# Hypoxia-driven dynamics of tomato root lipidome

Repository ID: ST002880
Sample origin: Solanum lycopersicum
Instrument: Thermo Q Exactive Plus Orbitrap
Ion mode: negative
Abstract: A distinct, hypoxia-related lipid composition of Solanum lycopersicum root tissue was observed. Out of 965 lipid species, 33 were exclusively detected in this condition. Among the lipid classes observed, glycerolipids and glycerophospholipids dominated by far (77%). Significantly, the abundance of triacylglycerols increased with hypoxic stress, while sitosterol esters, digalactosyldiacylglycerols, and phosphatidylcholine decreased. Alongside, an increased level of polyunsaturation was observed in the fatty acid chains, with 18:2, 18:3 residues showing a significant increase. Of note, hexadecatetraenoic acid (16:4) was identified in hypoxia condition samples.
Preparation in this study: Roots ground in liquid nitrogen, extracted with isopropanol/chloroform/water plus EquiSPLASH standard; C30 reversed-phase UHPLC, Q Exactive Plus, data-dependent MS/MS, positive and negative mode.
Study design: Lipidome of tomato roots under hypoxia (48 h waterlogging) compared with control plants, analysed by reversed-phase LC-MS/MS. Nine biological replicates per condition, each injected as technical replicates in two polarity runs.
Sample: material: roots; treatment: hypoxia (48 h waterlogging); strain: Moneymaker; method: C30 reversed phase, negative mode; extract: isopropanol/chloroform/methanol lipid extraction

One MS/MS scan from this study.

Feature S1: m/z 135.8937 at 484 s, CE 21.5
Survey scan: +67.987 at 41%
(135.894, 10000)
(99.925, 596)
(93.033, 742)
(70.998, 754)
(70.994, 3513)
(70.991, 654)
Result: Likely inorganic or metal-containing ion. This scan alone may not settle the call.
